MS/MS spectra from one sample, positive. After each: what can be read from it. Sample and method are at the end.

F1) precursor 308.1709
{73.066, 999} C4H9O+
{273.133, 861} C13H21O6+ (H2O + NH3 lost)
{101.060, 795} C5H9O2+
{201.076, 624}
{101.024, 321} C4H5O3+
{183.066, 164}
{274.137, 160}
{219.065, 148}
{129.019, 144} C5H5O4+
{155.070, 127} C8H11O3+
{193.050, 87}
{143.071, 82} C7H11O3+
{173.081, 81} C8H13O4+
{105.071, 76} C8H9+
{87.045, 73} C4H7O2+
{145.086, 71} C7H13O3+
{202.079, 66}
{135.081, 63} C9H11O+
{115.076, 61} C6H11O2+
{129.055, 56} C6H9O3+
{163.075, 50} C10H11O2+
{181.086, 49} C10H13O3+
{147.029, 48} C5H7O5+
{102.064, 46}
{74.069, 45}
{117.055, 44} C5H9O3+
{59.050, 39}
{55.055, 36}
Result: Ion formula probably C13H26NO7+. (p = 0.65). Retention time: 265 s.

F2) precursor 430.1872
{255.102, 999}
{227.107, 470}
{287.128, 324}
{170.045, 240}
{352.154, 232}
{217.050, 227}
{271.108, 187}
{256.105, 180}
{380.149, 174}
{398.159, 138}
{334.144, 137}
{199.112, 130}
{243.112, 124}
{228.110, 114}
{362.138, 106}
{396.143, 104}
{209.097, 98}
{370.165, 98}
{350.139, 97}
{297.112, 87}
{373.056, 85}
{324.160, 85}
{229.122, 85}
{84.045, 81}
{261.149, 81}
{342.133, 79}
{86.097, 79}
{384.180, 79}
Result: Likely metal adduct ion. (p = 0.67). Retention time: 271 s.

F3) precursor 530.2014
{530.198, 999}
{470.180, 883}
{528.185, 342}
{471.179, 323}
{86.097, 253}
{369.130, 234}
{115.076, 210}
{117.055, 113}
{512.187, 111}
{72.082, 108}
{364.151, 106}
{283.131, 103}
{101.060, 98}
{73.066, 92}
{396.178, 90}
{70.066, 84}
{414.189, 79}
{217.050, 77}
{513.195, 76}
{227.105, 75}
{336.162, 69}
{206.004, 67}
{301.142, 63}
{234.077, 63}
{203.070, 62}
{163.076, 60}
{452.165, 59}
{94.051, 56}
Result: Fragments with one fitting formula: 117.055 C5H9O3+, 115.076 C6H11O2+, 101.060 C5H9O2+, 86.097 C5H12N+, 73.066 C4H9O+, 72.082 C4H10N+, 70.066 C4H8N+. Retention time: 266 s.

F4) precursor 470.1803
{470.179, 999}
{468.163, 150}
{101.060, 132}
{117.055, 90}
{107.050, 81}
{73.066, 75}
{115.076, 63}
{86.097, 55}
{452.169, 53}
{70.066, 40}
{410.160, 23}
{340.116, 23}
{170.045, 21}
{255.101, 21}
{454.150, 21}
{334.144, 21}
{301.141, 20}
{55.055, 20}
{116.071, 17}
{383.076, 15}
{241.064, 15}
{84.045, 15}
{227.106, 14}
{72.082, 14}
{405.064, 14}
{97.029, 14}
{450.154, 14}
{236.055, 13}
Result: Formula candidates: C18H33NO11P+ (score 0.27, explains 97%). Neutral losses: C2H4O2 to 410.160. Fragments with one fitting formula: 117.055 C5H9O3+, 116.071 C5H10NO2+, 115.076 C6H11O2+, 107.050 C7H7O+, 101.060 C5H9O2+, 97.029 C5H5O2+, 86.097 C5H12N+, 84.045 C4H6NO+, 73.066 C4H9O+, 70.066 C4H8N+. Retention time: 269 s.

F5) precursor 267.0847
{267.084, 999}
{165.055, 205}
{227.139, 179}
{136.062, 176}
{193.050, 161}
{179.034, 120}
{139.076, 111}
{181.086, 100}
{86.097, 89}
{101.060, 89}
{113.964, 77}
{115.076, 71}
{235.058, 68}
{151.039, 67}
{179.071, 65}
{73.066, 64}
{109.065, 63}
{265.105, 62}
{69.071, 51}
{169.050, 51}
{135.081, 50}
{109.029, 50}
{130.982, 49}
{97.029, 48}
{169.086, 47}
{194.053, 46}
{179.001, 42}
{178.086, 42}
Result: Fragments with one fitting formula: 135.081 C9H11O+, 115.076 C6H11O2+, 109.065 C7H9O+, 109.029 C6H5O2+, 101.060 C5H9O2+, 97.029 C5H5O2+, 86.097 C5H12N+, 73.066 C4H9O+. Retention time: 269 s.

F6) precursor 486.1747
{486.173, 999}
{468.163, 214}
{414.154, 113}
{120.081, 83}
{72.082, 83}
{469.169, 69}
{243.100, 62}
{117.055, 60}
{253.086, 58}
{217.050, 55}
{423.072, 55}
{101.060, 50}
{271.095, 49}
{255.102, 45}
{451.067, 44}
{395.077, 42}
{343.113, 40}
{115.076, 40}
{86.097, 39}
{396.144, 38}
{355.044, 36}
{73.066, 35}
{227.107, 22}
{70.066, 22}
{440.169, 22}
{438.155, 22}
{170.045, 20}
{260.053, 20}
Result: Formula candidates: C18H33NO12P+ (score 0.37, explains 81%); C23H29NNaO9+ (score 0.14, explains 77%). Neutral losses: CH2O2 to 440.169. Fragments with one fitting formula: 120.081 C8H10N+, 117.055 C5H9O3+, 115.076 C6H11O2+, 101.060 C5H9O2+, 86.097 C5H12N+, 73.066 C4H9O+, 72.082 C4H10N+, 70.066 C4H8N+. Retention time: 266 s.

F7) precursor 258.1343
{101.060, 999} C5H9O2+
{71.014, 809} C3H3O2+
{73.066, 602} C4H9O+
{181.086, 279} C10H13O3+ (C2H7NO2 lost)
{186.076, 229} C8H12NO4+ (C4H8O lost)
{86.097, 218} C5H12N+
{115.076, 159} C6H11O2+
{196.133, 140} C11H18NO2+ (CH2O3 lost)
{127.076, 139} C7H11O2+
{89.024, 136} C3H5O3+
{101.024, 112} C4H5O3+
{159.029, 108} C6H7O5+ (C6H13N lost)
{128.071, 107} C6H10NO2+
{196.097, 104} C10H14NO3+ (C2H6O2 lost)
{159.065, 102} C7H11O4+ (C5H9NO lost)
{81.071, 98} C6H9+
{128.107, 97} C7H14NO+
{240.123, 95} C12H18NO4+ (H2O lost)
{217.070, 88}
{143.071, 86} C7H11O3+
{144.066, 84} C6H10NO3+
{157.050, 75} C7H9O4+
{109.065, 67} C7H9O+
{129.055, 67} C6H9O3+
{57.071, 66} C4H9+
{69.071, 65} C5H9+
{242.139, 63}
{113.060, 62} C6H9O2+
Result: Ion formula probably C12H20NO5+. (p = 0.71). Retention time: 268 s.

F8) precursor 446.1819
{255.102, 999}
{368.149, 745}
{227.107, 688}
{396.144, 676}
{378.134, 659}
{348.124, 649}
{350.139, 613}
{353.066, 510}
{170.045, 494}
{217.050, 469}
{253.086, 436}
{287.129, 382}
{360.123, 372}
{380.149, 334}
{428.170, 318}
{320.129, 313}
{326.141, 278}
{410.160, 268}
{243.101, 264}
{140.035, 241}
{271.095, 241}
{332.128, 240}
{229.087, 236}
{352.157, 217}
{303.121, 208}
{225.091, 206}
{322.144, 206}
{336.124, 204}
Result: Reads as calcium adduct ion (CaC17H32N3O8+). (p = 0.58). Retention time: 267 s.

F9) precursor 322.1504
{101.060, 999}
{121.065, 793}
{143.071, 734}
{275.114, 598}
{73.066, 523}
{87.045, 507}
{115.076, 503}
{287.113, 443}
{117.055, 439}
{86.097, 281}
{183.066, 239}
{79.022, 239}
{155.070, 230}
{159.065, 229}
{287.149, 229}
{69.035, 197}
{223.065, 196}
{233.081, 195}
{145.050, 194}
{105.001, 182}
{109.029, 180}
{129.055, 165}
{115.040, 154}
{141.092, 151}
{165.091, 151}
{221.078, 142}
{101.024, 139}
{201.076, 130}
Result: Formula candidates: C13H24NO8+ (score 0.49, explains 77%). Fragments with one fitting formula: 143.071 C7H11O3+, 141.092 C8H13O2+, 129.055 C6H9O3+, 121.065 C8H9O+, 117.055 C5H9O3+, 115.076 C6H11O2+, 115.040 C5H7O3+, 109.029 C6H5O2+, 101.060 C5H9O2+, 101.024 C4H5O3+, 87.045 C4H7O2+, 86.097 C5H12N+, 73.066 C4H9O+. Retention time: 269 s.

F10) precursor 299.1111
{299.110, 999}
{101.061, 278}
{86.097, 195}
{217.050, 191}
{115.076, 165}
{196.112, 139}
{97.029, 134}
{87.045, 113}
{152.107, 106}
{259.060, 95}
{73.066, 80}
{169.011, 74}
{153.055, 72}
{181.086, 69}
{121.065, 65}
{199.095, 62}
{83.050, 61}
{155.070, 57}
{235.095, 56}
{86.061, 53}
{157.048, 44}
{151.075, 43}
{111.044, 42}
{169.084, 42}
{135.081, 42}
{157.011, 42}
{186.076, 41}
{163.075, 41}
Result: Neutral losses: C6H10O4 to 153.055. Fragments with one fitting formula: 135.081 C9H11O+, 115.076 C6H11O2+, 111.044 C6H7O2+, 101.061 C5H9O2+, 97.029 C5H5O2+, 87.045 C4H7O2+, 86.097 C5H12N+, 86.061 C4H8NO+, 83.050 C5H7O+, 73.066 C4H9O+. Retention time: 268 s.

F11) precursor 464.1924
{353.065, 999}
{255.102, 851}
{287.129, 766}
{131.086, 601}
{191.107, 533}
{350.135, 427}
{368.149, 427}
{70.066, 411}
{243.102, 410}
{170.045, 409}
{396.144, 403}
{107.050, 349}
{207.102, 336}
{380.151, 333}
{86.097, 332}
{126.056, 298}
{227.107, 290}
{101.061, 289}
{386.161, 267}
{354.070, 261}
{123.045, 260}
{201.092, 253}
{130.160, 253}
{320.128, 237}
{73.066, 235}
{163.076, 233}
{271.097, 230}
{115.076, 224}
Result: Formula candidates: C23H30NO9+ (score 0.23, explains 75%). Fragments with one fitting formula: 131.086 C10H11+, 130.160 C8H20N+, 126.056 C6H8NO2+, 123.045 C7H7O2+, 115.076 C6H11O2+, 107.050 C7H7O+, 86.097 C5H12N+. Retention time: 266 s.

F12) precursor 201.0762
{73.066, 999} C4H9O+
{101.060, 980} C5H9O2+
{101.024, 935} C4H5O3+
{83.050, 525} C5H7O+
{129.055, 289} C6H9O3+ (C3H4O2 lost)
{141.091, 225}
{165.091, 213}
{139.076, 190} C8H11O2+ (CH2O3 lost)
{111.045, 160} C6H7O2+ (C3H6O3 lost)
{155.070, 125} C8H11O3+ (CH2O2 lost)
{201.076, 124} C9H13O5+ precursor
{128.951, 118}
{73.029, 100} C3H5O2+
{142.123, 99}
{109.029, 76} C6H5O2+ (C3H8O3 lost)
{137.096, 70}
{86.061, 69}
{81.071, 66} C6H9+
{146.962, 63}
{160.133, 61}
{85.066, 60} C5H9O+
{86.097, 53}
{85.029, 53} C4H5O2+
{87.045, 51} C4H7O2+
{183.102, 50}
{71.050, 49} C4H7O+
{99.045, 49} C5H7O2+
{102.064, 49}
Result: Ion formula probably C9H13O5+. (p = 0.82). Retention time: 264 s.

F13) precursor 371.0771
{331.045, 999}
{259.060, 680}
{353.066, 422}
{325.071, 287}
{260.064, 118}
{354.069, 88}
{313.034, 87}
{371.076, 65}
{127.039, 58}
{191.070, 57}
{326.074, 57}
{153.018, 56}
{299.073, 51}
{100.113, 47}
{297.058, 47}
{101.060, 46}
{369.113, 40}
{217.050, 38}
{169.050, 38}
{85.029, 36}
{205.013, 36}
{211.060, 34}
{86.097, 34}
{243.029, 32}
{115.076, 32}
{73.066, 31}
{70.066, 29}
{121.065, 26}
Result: Formula candidates: C19H15O8+ (score 0.88, explains 71%). Under C19H15O8+: assigned ions: 353.066 C19H13O7+, 331.045 C16H11O8+, 325.071 C18H13O6+, 313.034 C16H9O7+, 259.060 C14H11O5+, 191.070 C11H11O3+, 153.018 C7H5O4+, 127.039 C6H7O3+. Retention time: 267 s.

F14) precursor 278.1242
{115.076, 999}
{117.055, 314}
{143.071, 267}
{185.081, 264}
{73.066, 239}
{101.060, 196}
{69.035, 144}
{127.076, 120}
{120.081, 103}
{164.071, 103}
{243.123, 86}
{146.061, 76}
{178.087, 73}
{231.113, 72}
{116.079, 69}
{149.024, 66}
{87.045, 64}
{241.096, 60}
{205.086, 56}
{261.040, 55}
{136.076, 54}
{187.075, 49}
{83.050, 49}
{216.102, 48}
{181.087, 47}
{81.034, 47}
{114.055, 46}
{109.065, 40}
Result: Formula candidates: C11H20NO7+ (score 0.17, explains 78%). Fragments with one fitting formula: 143.071 C7H11O3+, 127.076 C7H11O2+, 117.055 C5H9O3+, 115.076 C6H11O2+, 101.060 C5H9O2+, 87.045 C4H7O2+, 73.066 C4H9O+. Retention time: 271 s.

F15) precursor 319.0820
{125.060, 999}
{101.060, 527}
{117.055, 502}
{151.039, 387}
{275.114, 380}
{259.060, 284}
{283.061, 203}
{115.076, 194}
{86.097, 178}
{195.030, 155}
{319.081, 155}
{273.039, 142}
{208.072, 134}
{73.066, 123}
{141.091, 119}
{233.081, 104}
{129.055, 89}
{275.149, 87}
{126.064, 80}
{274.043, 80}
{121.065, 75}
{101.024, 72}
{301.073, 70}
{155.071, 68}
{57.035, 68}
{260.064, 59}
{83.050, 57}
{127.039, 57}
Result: Fragments with one fitting formula: 155.071 C8H11O3+, 129.055 C6H9O3+, 127.039 C6H7O3+, 125.060 C7H9O2+, 121.065 C8H9O+, 117.055 C5H9O3+, 115.076 C6H11O2+, 101.060 C5H9O2+, 101.024 C4H5O3+, 86.097 C5H12N+, 83.050 C5H7O+, 73.066 C4H9O+. Retention time: 270 s.

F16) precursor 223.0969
{181.086, 999} C10H13O3+ (C2H2O lost)
{139.076, 358} C8H11O2+ (C4H4O2 lost)
{135.081, 229} C9H11O+ (C3H4O3 lost)
{163.076, 134} C10H11O2+ (C2H4O2 lost)
{182.090, 127}
{109.029, 89} C6H5O2+
{62.020, 72}
{180.102, 63}
{200.973, 58}
{197.129, 54}
{115.076, 50} C6H11O2+
{177.957, 45}
{107.086, 45} C8H11+
{223.094, 45}
{137.060, 44} C8H9O2+ (C4H6O2 lost)
{179.034, 43} C9H7O4+ (C3H8 lost)
{155.976, 42}
{156.983, 42}
{151.039, 40}
{193.086, 39}
{129.066, 38}
{83.050, 36}
{140.079, 32}
{201.050, 31}
{121.029, 27}
{121.065, 27}
{136.085, 24}
{109.065, 24}
Result: Ion C12H15O4+, likely [M+H]+ of C12H14O4; structure open. (p = 0.76). Retention time: 266 s.

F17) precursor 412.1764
{255.102, 999} C16H15O3+
{352.155, 609} C21H22NO4+ (C2H4O2 lost)
{170.045, 579} C7H8NO4+
{227.107, 514} C15H15O2+
{380.149, 381}
{334.144, 375} C21H20NO3+ (C2H6O3 lost)
{259.060, 277} C14H11O5+
{209.097, 248} C15H13O+
{328.130, 247}
{299.128, 222} C18H19O4+
{211.112, 215} C15H15O+
{117.055, 210} C5H9O3+
{199.112, 210} C14H15O+
{124.040, 203} C6H6NO2+
{306.148, 199} C17H22O5+•
{101.061, 192} C5H9O2+
{362.138, 182}
{324.160, 182} C20H22NO3+ (C3H4O3 lost)
{256.106, 170}
{353.162, 158} C21H23NO4+•
{296.130, 156} C18H18NO3+
{327.122, 153}
{241.122, 151} C16H17O2+
{239.106, 149}
{86.097, 149} C5H12N+
{121.065, 146} C8H9O+
{412.177, 142} C23H26NO6+ precursor
{336.159, 140} C21H22NO3+ (C2H4O3 lost)
Result: Ion formula probably C23H26NO6+. Another ion of the same compound would help confirm this. (p = 0.59). Retention time: 264 s.

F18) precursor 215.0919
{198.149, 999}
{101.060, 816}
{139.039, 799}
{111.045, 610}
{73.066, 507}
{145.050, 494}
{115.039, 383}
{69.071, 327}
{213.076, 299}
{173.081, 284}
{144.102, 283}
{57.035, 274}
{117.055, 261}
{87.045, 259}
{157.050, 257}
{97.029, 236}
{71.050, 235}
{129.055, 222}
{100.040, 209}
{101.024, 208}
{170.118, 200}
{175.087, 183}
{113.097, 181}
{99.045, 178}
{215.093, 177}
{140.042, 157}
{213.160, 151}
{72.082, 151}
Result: Neutral losses: C2H2O to 173.081. Fragments with one fitting formula: 139.039 C7H7O3+, 129.055 C6H9O3+, 117.055 C5H9O3+, 115.039 C5H7O3+, 113.097 C7H13O+, 111.045 C6H7O2+, 101.060 C5H9O2+, 101.024 C4H5O3+, 99.045 C5H7O2+, 97.029 C5H5O2+, 87.045 C4H7O2+, 73.066 C4H9O+, 71.050 C4H7O+. Retention time: 270 s.

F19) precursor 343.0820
{259.060, 999} C14H11O5+ (C4H4O2 lost)
{260.064, 175}
{343.081, 127} C18H15O7+ precursor
{301.071, 82} C16H13O6+ (C2H2O lost)
{217.050, 70} C12H9O4+
{325.071, 66} C18H13O6+ (H2O lost)
{285.039, 43} C15H9O6+ (C3H6O lost)
{86.097, 38}
{211.108, 36}
{101.060, 26}
{283.060, 23}
{231.065, 22}
{117.055, 18}
{261.065, 18}
{257.080, 17}
{302.074, 16}
{135.081, 15}
{326.073, 14}
{191.070, 12}
{111.045, 11}
{73.066, 11}
Result: Ion formula probably C18H15O7+. (p = 0.62). Retention time: 267 s.
Ranked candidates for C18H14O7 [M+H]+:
  CC(=O)c1c(Cc2cc(O)cc(=O)o2)cc2cc(O)cc(O)c2c1O, p=17%
  CC(=O)Cc1cc(=O)c2c(Cc3cc(O)cc(=O)o3)cc(O)cc2o1 (in silico), p=3%
  other, p=80%

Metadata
Organism or sample type: Fusarium fujikuroi
MS platform: Q Exactive
Run details: treatment: conditioned medium of R. solanacearum ΔrmyA mutant (no ralsolamycin); material: culture extract; medium: low-nitrogen ICI medium (6 mM NH4NO3)
Project: Fusarium
